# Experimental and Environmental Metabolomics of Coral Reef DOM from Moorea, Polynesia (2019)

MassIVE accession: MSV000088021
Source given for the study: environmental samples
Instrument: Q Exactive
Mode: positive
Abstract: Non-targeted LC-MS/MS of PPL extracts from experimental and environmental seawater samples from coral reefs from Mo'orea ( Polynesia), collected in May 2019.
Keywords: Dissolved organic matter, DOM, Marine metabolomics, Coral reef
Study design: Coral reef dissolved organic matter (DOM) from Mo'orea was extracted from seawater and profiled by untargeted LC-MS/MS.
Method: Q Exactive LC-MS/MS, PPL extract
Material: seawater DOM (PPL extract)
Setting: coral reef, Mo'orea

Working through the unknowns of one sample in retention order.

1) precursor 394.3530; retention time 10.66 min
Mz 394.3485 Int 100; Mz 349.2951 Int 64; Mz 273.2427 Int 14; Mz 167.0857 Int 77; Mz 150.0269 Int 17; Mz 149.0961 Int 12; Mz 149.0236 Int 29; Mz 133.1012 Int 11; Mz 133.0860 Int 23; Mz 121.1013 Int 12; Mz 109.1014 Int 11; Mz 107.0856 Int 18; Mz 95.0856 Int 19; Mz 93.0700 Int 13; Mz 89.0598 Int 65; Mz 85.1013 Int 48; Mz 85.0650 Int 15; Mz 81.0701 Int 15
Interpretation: Losses from the precursor: C2H7N to 349.2951. Fragments with one fitting formula: 109.1014 C8H13+, 107.0856 C8H11+, 95.0856 C7H11+, 93.0700 C7H9+, 89.0598 C4H9O2+, 85.1013 C6H13+, 85.0650 C5H9O+, 81.0701 C6H9+. Possible markers: 89.0598 (polyethylene glycol unit).

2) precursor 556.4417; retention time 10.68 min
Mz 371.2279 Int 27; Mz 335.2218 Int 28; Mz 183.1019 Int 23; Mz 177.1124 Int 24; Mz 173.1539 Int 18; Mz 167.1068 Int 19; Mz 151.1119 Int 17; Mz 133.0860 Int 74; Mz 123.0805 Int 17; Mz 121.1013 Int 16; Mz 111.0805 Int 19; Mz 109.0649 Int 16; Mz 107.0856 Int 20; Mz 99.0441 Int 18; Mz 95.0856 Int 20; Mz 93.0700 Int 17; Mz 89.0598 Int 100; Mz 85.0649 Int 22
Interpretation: Ion C28H62NO9+, likely [M+NH4]+ of C28H58O9; structure open. Confidence 0.90.
Candidates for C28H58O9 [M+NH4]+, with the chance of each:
0.50 Octaethylene glycol monododecyl ether, CCCCCCCCCCCCOCCOCCOCCOCCOCCOCCOCCOCCO
0.03 CCCCCCOCCOCCOCCOCCOCCOCCOCCOCCOCCCCCC
0.47 something else
Assigned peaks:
85.0649 C5H9O+
89.0598 C4H9O2+
93.0700 C7H9+
95.0856 C7H11+
99.0441 C5H7O2+
107.0856 C8H11+
109.0649 C7H9O+
111.0805 C7H11O+
151.1119 C10H15O+
167.1068 C10H15O2+
173.1539 C10H21O2+
177.1124 C8H17O4+
183.1019 C10H15O3+
371.2279 C16H35O9+ (loss of C12H27N)

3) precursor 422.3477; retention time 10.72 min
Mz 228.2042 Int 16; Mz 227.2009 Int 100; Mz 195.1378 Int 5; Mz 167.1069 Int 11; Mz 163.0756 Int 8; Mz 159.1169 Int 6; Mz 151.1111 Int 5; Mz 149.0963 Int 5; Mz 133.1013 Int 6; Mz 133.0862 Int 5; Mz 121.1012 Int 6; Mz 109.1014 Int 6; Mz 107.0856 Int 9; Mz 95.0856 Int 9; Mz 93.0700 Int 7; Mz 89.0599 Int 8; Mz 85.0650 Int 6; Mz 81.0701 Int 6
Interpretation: Tentatively 2-[2-[2-(2-ethoxyethoxy)ethoxy]ethoxy]ethyl dodecanoate, CCCCCCCCCCCC(=O)OCCOCCOCCOCCOCC or a related isomer (C22H44O6, [M+NH4]+). Confidence 0.55.
Candidates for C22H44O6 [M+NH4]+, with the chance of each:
0.55 2-[2-[2-(2-ethoxyethoxy)ethoxy]ethoxy]ethyl dodecanoate, CCCCCCCCCCCC(=O)OCCOCCOCCOCCOCC
0.45 something else
Assigned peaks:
81.0701 C6H9+
85.0650 C5H9O+
93.0700 C7H9+
95.0856 C7H11+
107.0856 C8H11+
109.1014 C8H13+
151.1111 C10H15O+
159.1169 C12H15+
163.0756 C10H11O2+
167.1069 C10H15O2+
195.1378 C12H19O2+
227.2009 C14H27O2+ (loss of C8H21NO4)

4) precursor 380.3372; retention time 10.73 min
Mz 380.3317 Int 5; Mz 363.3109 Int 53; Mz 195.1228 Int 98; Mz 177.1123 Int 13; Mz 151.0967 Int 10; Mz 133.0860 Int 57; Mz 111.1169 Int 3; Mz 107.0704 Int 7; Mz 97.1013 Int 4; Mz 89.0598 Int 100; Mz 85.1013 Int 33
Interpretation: [M+NH4]+ of C20H42O5; probably 3,6,9,12-Tetraoxatetracosan-1-ol, CCCCCCCCCCCCOCCOCCOCCOCCO or a near isomer. Confidence 0.83.
Candidates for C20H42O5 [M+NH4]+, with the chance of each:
0.83 3,6,9,12-Tetraoxatetracosan-1-ol, CCCCCCCCCCCCOCCOCCOCCOCCO
0.06 2-[2-[2-[2-(3-methylundecoxy)ethoxy]ethoxy]ethoxy]ethanol, CCCCCCCCC(C)CCOCCOCCOCCOCCO
0.11 something else
Assigned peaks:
85.1013 C6H13+
107.0704 C4H11O3+
151.0967 C6H15O4+
195.1228 C8H19O5+ (loss of C12H27N)
363.3109 C20H43O5+ (loss of NH3)

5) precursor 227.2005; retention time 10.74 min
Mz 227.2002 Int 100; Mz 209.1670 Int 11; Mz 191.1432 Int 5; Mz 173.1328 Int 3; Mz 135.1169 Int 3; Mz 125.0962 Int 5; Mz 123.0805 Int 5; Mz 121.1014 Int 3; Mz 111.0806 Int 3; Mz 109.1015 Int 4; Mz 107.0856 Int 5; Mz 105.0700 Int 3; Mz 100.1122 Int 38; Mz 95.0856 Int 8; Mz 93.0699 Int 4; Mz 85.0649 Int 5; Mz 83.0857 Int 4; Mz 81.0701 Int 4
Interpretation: Best ion formula, uncertain: C14H27O2+.

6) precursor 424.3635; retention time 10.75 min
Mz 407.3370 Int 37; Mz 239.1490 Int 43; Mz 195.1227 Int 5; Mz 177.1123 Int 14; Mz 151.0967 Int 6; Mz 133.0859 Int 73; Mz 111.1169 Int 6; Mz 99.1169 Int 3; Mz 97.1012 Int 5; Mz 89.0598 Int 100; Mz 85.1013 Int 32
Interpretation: [M+NH4]+ of C22H46O6; probably Laureth-5, CCCCCCCCCCCCOCCOCCOCCOCCOCCO or a near isomer. Confidence 0.82.
Candidates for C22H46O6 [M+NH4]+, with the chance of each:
0.82 Laureth-5, CCCCCCCCCCCCOCCOCCOCCOCCOCCO
0.18 something else
Assigned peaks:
85.1013 C6H13+
97.1012 C7H13+
111.1169 C8H15+
151.0967 C6H15O4+
195.1227 C8H19O5+
239.1490 C10H23O6+ (loss of C12H27N)
407.3370 C22H47O6+ (loss of NH3)

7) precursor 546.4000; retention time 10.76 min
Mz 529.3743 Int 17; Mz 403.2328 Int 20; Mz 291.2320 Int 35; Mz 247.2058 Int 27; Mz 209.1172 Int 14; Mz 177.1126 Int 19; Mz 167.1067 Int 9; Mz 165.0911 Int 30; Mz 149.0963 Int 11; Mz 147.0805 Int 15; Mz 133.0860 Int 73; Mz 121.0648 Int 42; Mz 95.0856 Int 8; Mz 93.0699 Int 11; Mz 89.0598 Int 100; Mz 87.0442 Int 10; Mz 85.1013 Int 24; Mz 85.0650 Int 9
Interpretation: Tentatively CCCCCCCCCc1ccc(OCCOCCOCCOCCOCCOCCOCCO)cc1 or a related isomer (C29H52O8, [M+NH4]+). Confidence 0.52.
Candidates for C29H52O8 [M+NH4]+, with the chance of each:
0.23 CCCCCCCCCc1ccc(OCCOCCOCCOCCOCCOCCOCCO)cc1
0.11 CCCCCCC(C)(C)c1ccc(OCCOCCOCCOCCOCCOCCOCCO)cc1
0.05 CCCCCCCCCc1ccccc1OCCOCCOCCOCCOCCOCCOCCO
0.04 CCC(C)CCC(CC)c1ccc(OCCOCCOCCOCCOCCOCCOCCO)cc1
0.57 something else
Assigned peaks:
85.0650 C5H9O+
85.1013 C6H13+
87.0442 C4H7O2+
93.0699 C7H9+
95.0856 C7H11+
121.0648 C8H9O+
147.0805 C10H11O+
165.0911 C10H13O2+
167.1067 C10H15O2+
209.1172 C12H17O3+
247.2058 C17H27O+
291.2320 C19H31O2+
403.2328 C20H35O8+ (loss of C9H21N)
529.3743 C29H53O8+ (loss of NH3)

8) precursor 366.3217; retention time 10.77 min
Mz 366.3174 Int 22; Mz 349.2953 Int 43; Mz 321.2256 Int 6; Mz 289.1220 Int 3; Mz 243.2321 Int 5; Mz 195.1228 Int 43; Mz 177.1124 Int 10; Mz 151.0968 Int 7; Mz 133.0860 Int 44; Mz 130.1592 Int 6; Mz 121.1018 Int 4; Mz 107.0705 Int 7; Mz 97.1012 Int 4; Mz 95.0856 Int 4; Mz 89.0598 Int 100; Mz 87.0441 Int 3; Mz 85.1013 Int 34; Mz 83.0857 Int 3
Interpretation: Tentatively 2-[2-[2-(2-undecoxyethoxy)ethoxy]ethoxy]ethanol, CCCCCCCCCCCOCCOCCOCCOCCO or a related isomer (C19H40O5, [M+NH4]+). Confidence 0.51.
Candidates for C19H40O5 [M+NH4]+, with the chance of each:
0.27 2-[2-[2-(2-undecoxyethoxy)ethoxy]ethoxy]ethanol, CCCCCCCCCCCOCCOCCOCCOCCO
0.73 something else
Assigned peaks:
85.1013 C6H13+
107.0705 C4H11O3+
151.0968 C6H15O4+
195.1228 C8H19O5+ (loss of C11H25N)
349.2953 C19H41O5+ (loss of NH3)
366.3174 precursor

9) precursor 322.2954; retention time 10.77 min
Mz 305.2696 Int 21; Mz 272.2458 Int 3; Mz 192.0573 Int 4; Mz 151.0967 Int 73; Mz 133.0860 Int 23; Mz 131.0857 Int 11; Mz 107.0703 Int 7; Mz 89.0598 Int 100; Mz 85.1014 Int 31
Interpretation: Tentatively 2-[2-(2-undecoxyethoxy)ethoxy]ethanol, CCCCCCCCCCCOCCOCCOCCO or a related isomer (C17H36O4, [M+NH4]+). Likely class: Organooxygen compounds. Confidence 0.68.
Candidates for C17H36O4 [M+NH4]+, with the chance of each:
0.68 2-[2-(2-undecoxyethoxy)ethoxy]ethanol, CCCCCCCCCCCOCCOCCOCCO
0.07 2-[2-[2-(9-methyldecoxy)ethoxy]ethoxy]ethanol, CC(C)CCCCCCCCOCCOCCOCCO
0.25 something else
Assigned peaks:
85.1014 C6H13+
107.0703 C4H11O3+
151.0967 C6H15O4+ (loss of C11H25N)
305.2696 C17H37O4+ (loss of NH3)

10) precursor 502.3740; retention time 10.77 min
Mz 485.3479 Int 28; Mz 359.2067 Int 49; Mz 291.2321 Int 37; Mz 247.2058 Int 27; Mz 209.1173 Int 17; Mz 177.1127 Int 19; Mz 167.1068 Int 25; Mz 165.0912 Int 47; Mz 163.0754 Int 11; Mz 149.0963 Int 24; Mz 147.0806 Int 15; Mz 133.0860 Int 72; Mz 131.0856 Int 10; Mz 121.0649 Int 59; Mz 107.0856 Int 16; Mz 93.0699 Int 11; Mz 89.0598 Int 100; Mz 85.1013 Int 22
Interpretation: Tentatively CCCCCCCCCc1ccc(OCCOCCOCCOCCOCCOCCO)cc1 or a related isomer (C27H48O7, [M+NH4]+). Confidence 0.51.
Candidates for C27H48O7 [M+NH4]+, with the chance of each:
0.21 CCCCCCC(C)(C)c1ccc(OCCOCCOCCOCCOCCOCCO)cc1
0.14 CCCCCCCCCc1ccc(OCCOCCOCCOCCOCCOCCO)cc1
0.65 something else
Assigned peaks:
85.1013 C6H13+
93.0699 C7H9+
107.0856 C8H11+
121.0649 C8H9O+
131.0856 C10H11+
147.0806 C10H11O+
163.0754 C10H11O2+
165.0912 C10H13O2+
167.1068 C10H15O2+
209.1173 C12H17O3+
247.2058 C17H27O+
359.2067 C18H31O7+ (loss of C9H21N)
485.3479 C27H49O7+ (loss of NH3)

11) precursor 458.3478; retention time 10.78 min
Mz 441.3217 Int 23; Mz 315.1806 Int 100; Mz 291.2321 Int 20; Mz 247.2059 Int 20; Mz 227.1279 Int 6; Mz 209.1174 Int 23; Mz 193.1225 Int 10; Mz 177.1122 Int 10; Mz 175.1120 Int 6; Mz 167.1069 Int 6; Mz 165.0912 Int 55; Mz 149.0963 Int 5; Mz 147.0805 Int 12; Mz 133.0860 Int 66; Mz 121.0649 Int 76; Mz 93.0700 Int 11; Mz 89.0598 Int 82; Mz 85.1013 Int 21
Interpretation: Tentatively CCCCCCCCCc1ccc(OCCOCCOCCOCCOCCO)cc1 or a related isomer (C25H44O6, [M+NH4]+). Likely class: Benzene and substituted derivatives. Confidence 0.51.
Candidates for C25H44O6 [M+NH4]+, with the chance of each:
0.28 CCCCCCC(C)(C)c1ccc(OCCOCCOCCOCCOCCO)cc1
0.14 CCCCCCCCCc1ccc(OCCOCCOCCOCCOCCO)cc1
0.58 something else
Assigned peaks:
85.1013 C6H13+
93.0700 C7H9+
121.0649 C8H9O+
147.0805 C10H11O+
165.0912 C10H13O2+
167.1069 C10H15O2+
175.1120 C12H15O+
193.1225 C12H17O2+
209.1174 C12H17O3+
227.1279 C12H19O4+
247.2059 C17H27O+
315.1806 C16H27O6+ (loss of C9H21N)
441.3217 C25H45O6+ (loss of NH3)

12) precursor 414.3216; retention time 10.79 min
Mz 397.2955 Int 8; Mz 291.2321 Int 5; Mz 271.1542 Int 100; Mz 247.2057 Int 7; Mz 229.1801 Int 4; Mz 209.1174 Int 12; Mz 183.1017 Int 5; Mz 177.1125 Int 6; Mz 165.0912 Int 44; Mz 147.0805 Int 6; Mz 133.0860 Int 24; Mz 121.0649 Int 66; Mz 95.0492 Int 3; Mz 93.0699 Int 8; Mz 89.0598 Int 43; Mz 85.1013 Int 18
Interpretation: Ion C23H44NO5+, likely [M+NH4]+ of C23H40O5; structure open. Confidence 1.00.
Candidates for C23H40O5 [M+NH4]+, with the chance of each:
0.30 CCCCCCC(C)(C)c1ccc(OCCOCCOCCOCCO)cc1
0.70 something else
Assigned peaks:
85.1013 C6H13+
93.0699 C7H9+
121.0649 C8H9O+
147.0805 C10H11O+
165.0912 C10H13O2+
183.1017 C10H15O3+
209.1174 C12H17O3+
271.1542 C14H23O5+ (loss of C9H21N)
397.2955 C23H41O5+ (loss of NH3)

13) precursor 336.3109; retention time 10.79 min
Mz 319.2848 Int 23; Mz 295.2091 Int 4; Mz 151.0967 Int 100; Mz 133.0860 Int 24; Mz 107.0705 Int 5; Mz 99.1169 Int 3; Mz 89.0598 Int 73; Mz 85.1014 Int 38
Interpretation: [M+NH4]+ of C18H38O4; probably Triethylene Glycol Monododecyl Ether, CCCCCCCCCCCCOCCOCCOCCO or a near isomer. Confidence 0.72.
Candidates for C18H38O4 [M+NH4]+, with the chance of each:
0.72 Triethylene Glycol Monododecyl Ether, CCCCCCCCCCCCOCCOCCOCCO
0.06 2-[2-[2-(10-methylundecoxy)ethoxy]ethoxy]ethanol, CC(C)CCCCCCCCCOCCOCCOCCO
0.05 2-[2-[2-(3-methylundecoxy)ethoxy]ethoxy]ethanol, CCCCCCCCC(C)CCOCCOCCOCCO
0.04 2-[2-[2-(9-methylundecoxy)ethoxy]ethoxy]ethanol, CCC(C)CCCCCCCCOCCOCCOCCO
0.03 2-[2-[2-(5-methylundecoxy)ethoxy]ethoxy]ethanol, CCCCCCC(C)CCCCOCCOCCOCCO
0.10 something else
Assigned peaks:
85.1014 C6H13+
107.0705 C4H11O3+
151.0967 C6H15O4+ (loss of C12H27N)
319.2848 C18H39O4+ (loss of NH3)

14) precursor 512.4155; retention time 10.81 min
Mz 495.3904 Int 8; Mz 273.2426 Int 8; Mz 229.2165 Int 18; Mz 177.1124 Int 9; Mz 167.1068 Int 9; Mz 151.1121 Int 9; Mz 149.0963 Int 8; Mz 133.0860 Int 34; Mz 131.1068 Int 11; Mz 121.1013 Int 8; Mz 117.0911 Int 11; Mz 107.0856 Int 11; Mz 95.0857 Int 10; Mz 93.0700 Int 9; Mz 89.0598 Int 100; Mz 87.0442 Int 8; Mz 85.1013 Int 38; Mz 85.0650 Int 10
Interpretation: Ion C26H58NO8+, likely [M+NH4]+ of C26H54O8; structure open. This scan alone may not settle the call. Confidence 0.89.
Candidates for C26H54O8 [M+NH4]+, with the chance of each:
0.20 Dodecylheptaglycol, CCCCCCCCCCCCOCCOCCOCCOCCOCCOCCOCCO
0.80 something else
Assigned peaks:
85.0650 C5H9O+
85.1013 C6H13+
87.0442 C4H7O2+
89.0598 C4H9O2+
93.0700 C7H9+
95.0857 C7H11+
107.0856 C8H11+
117.0911 C6H13O2+
131.1068 C7H15O2+
151.1121 C10H15O+
167.1068 C10H15O2+
177.1124 C8H17O4+
229.2165 C14H29O2+
273.2426 C16H33O3+
495.3904 C26H55O8+ (loss of NH3)

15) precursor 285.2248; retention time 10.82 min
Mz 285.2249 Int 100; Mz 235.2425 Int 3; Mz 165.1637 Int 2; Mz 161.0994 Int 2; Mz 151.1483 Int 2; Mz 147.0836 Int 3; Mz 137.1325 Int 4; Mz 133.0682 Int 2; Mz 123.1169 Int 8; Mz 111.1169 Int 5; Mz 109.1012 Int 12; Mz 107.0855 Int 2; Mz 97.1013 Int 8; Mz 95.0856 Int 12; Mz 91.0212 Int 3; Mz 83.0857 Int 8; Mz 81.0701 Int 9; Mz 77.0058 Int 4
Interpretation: Ion C17H33OS+, likely [M+H]+ of C17H32OS; structure open. Confidence 0.90.
Assigned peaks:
77.0058 C2H5OS+
81.0701 C6H9+
83.0857 C6H11+
91.0212 C3H7OS+ (loss of C14H26)
95.0856 C7H11+ (loss of C10H22OS)
97.1013 C7H13+ (loss of C10H20OS)
107.0855 C8H11+ (loss of C9H22OS)
109.1012 C8H13+ (loss of C9H20OS)
111.1169 C8H15+ (loss of C9H18OS)
123.1169 C9H15+ (loss of C8H18OS)
133.0682 C6H13OS+ (loss of C11H20)
137.1325 C10H17+ (loss of C7H16OS)
147.0836 C7H15OS+ (loss of C10H18)
151.1483 C11H19+ (loss of C6H14OS)
161.0994 C8H17OS+ (loss of C9H16)
165.1637 C12H21+ (loss of C5H12OS)
235.2425 C17H31+ (loss of H2OS)
285.2249 precursor

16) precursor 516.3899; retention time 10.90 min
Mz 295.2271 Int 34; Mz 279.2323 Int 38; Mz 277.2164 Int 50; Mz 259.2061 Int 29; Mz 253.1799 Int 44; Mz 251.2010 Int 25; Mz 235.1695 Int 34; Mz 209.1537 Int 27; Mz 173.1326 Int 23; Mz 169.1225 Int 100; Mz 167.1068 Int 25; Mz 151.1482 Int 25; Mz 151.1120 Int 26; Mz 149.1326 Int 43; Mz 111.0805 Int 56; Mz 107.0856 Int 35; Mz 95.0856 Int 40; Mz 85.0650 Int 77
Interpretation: Ion C28H54NO7+, likely [M+NH4]+ of C28H50O7; structure open. Confidence 0.82.
Assigned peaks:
85.0650 C5H9O+
95.0856 C7H11+
107.0856 C8H11+
111.0805 C7H11O+
149.1326 C11H17+
151.1120 C10H15O+
151.1482 C11H19+
167.1068 C10H15O2+
169.1225 C10H17O2+
173.1326 C13H17+
209.1537 C13H21O2+
235.1695 C15H23O2+
251.2010 C16H27O2+
253.1799 C15H25O3+
259.2061 C18H27O+
277.2164 C18H29O2+
279.2323 C18H31O2+
295.2271 C18H31O3+

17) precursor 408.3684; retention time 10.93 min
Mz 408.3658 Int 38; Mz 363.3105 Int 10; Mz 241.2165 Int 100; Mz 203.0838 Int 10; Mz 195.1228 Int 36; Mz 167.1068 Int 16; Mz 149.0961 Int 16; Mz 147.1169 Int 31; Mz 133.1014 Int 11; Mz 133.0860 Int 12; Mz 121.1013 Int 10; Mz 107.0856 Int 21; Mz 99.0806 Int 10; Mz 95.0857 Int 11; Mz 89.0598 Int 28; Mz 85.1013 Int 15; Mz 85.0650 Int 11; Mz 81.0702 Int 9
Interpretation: Ion C22H50NO5+, likely [M+NH4]+ of C22H46O5; structure open. This scan alone may not settle the call. Confidence 0.83.
Candidates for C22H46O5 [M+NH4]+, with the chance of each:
0.27 2-[2-[2-(2-tetradecoxyethoxy)ethoxy]ethoxy]ethanol, CCCCCCCCCCCCCCOCCOCCOCCOCCO
0.73 something else
Assigned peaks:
81.0702 C6H9+
85.0650 C5H9O+
85.1013 C6H13+
95.0857 C7H11+
99.0806 C6H11O+
107.0856 C8H11+
147.1169 C11H15+
167.1068 C10H15O2+
195.1228 C8H19O5+
363.3105 C20H43O5+ (loss of C2H7N)
408.3658 precursor

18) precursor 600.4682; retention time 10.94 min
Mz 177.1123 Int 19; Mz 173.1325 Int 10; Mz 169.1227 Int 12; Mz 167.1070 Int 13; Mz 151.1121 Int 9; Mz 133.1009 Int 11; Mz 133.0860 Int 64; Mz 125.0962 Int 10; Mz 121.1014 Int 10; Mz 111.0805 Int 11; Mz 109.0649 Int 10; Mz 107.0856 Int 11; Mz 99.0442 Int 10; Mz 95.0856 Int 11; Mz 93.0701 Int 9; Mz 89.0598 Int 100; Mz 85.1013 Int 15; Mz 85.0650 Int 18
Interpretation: [M+NH4]+ of C30H62O10; probably Polidocanol, CCCCCCCCCCCCOCCOCCOCCOCCOCCOCCOCCOCCOCCO or a near isomer. Confidence 0.78.
Candidates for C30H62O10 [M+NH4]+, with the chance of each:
0.78 Polidocanol, CCCCCCCCCCCCOCCOCCOCCOCCOCCOCCOCCOCCOCCO
0.22 something else
Assigned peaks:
85.0650 C5H9O+
85.1013 C6H13+
89.0598 C4H9O2+
93.0701 C7H9+
95.0856 C7H11+
99.0442 C5H7O2+
107.0856 C8H11+
109.0649 C7H9O+
111.0805 C7H11O+
125.0962 C8H13O+
151.1121 C10H15O+
167.1070 C10H15O2+
169.1227 C10H17O2+
173.1325 C13H17+
177.1123 C8H17O4+

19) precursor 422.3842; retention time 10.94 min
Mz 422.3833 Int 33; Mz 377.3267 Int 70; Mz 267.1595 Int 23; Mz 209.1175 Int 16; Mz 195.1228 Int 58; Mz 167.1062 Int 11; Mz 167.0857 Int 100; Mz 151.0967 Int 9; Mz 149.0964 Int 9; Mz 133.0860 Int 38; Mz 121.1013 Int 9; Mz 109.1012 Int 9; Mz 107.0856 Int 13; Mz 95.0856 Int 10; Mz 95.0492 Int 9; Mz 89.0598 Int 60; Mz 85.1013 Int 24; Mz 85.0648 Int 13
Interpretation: Ion C23H52NO5+, likely [M+NH4]+ of C23H48O5; structure open. This scan alone may not settle the call. Confidence 0.71.
Candidates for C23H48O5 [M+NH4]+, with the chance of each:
0.10 2-[2-[2-(2-pentadecoxyethoxy)ethoxy]ethoxy]ethanol, CCCCCCCCCCCCCCCOCCOCCOCCOCCO
0.90 something else
Assigned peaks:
85.0648 C5H9O+
85.1013 C6H13+
95.0492 C6H7O+
95.0856 C7H11+
107.0856 C8H11+
109.1012 C8H13+
151.0967 C6H15O4+
167.1062 C10H15O2+
195.1228 C8H19O5+
377.3267 C21H45O5+ (loss of C2H7N)
422.3833 precursor

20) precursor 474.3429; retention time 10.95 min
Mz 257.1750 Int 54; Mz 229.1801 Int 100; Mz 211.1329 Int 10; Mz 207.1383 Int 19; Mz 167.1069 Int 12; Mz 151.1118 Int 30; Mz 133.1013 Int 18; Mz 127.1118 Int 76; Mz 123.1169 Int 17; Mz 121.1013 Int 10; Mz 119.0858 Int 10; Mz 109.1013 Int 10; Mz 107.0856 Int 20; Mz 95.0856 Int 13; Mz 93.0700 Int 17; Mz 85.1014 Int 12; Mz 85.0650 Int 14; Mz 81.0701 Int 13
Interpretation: Best ion formula, uncertain: C25H48NO7+. Confidence 0.75.
Assigned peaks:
81.0701 C6H9+
85.0650 C5H9O+
85.1014 C6H13+
93.0700 C7H9+
95.0856 C7H11+
107.0856 C8H11+
109.1013 C8H13+
119.0858 C9H11+
123.1169 C9H15+
127.1118 C8H15O+
151.1118 C10H15O+
167.1069 C10H15O2+
207.1383 C13H19O2+
211.1329 C12H19O3+
229.1801 C13H25O3+
257.1750 C14H25O4+

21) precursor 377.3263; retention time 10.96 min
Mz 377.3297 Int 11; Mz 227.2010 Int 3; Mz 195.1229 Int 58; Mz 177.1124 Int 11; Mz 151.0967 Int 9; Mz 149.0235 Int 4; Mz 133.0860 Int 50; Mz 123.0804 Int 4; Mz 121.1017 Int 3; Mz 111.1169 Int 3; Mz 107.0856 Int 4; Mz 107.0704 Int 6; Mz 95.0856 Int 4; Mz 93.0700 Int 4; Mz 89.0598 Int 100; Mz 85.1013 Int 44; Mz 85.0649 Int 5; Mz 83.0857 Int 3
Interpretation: Tentatively 2-[2-[2-(2-tridecoxyethoxy)ethoxy]ethoxy]ethanol, CCCCCCCCCCCCCOCCOCCOCCOCCO or a related isomer (C21H44O5, [M+H]+). Confidence 0.61.
Candidates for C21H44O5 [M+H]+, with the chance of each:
0.61 2-[2-[2-(2-tridecoxyethoxy)ethoxy]ethoxy]ethanol, CCCCCCCCCCCCCOCCOCCOCCOCCO
0.39 something else
Assigned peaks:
85.0649 C5H9O+
85.1013 C6H13+
107.0704 C4H11O3+
151.0967 C6H15O4+
195.1229 C8H19O5+ (loss of C13H26)
377.3297 precursor

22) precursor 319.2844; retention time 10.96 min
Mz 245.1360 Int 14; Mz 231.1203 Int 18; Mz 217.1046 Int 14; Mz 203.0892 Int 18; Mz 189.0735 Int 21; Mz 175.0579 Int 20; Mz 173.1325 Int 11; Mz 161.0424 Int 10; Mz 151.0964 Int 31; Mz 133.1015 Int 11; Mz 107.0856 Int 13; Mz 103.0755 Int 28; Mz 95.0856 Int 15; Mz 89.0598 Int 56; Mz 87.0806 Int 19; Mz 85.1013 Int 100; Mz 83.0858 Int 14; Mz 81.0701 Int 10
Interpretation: Tentatively Triethylene Glycol Monododecyl Ether, CCCCCCCCCCCCOCCOCCOCCO or a related isomer (C18H38O4, [M+H]+). Confidence 0.54.
Assigned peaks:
81.0701 C6H9+
83.0858 C6H11+
85.1013 C6H13+
87.0806 C5H11O+
95.0856 C7H11+
103.0755 C5H11O2+
107.0856 C8H11+
151.0964 C6H15O4+ (loss of C12H24)

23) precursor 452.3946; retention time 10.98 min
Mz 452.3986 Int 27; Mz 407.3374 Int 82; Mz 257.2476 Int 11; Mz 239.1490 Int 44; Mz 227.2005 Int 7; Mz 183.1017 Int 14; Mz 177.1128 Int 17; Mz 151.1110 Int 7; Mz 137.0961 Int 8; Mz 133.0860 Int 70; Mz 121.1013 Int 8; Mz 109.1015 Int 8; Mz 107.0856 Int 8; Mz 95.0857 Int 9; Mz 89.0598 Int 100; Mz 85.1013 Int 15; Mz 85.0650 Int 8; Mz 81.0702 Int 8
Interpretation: Tentatively CCCCCCCCCCCCCCOCCOCCOCCOCCOCCO or a related isomer (C24H50O6, [M+NH4]+). Confidence 0.51.
Candidates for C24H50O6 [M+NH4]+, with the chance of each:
0.27 CCCCCCCCCCCCCCOCCOCCOCCOCCOCCO
0.73 something else
Assigned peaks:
81.0702 C6H9+
85.0650 C5H9O+
85.1013 C6H13+
95.0857 C7H11+
107.0856 C8H11+
109.1015 C8H13+
137.0961 C9H13O+
151.1110 C10H15O+
183.1017 C10H15O3+
227.2005 C14H27O2+
239.1490 C10H23O6+
407.3374 C22H47O6+ (loss of C2H7N)
452.3986 precursor

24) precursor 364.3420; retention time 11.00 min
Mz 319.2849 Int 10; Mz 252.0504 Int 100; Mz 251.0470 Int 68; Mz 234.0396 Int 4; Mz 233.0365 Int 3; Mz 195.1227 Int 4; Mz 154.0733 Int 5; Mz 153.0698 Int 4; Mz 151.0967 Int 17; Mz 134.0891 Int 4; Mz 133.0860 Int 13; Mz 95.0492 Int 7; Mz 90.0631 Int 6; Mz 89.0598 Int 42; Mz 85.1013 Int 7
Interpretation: Best ion formula, uncertain: C20H46NO4+. Some main peaks are unassigned, so the spectrum may be mixed.

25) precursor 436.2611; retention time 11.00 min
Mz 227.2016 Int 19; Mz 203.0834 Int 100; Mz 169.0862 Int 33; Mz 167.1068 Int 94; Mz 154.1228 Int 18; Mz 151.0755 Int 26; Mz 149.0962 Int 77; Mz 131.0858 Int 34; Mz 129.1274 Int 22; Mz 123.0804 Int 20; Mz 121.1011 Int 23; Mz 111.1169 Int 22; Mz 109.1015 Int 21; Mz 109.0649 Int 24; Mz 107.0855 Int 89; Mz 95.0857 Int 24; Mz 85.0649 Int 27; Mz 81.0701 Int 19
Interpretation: Fragments with one fitting formula: 169.0862 C9H13O3+, 167.1068 C10H15O2+, 154.1228 C9H16NO+, 151.0755 C9H11O2+, 131.0858 C10H11+, 129.1274 C8H17O+, 111.1169 C8H15+, 109.1015 C8H13+, 109.0649 C7H9O+, 107.0855 C8H11+, 95.0857 C7H11+, 85.0649 C5H9O+, 81.0701 C6H9+. Tentative formulas, best first: C24H39NO4P+, score 0.25.
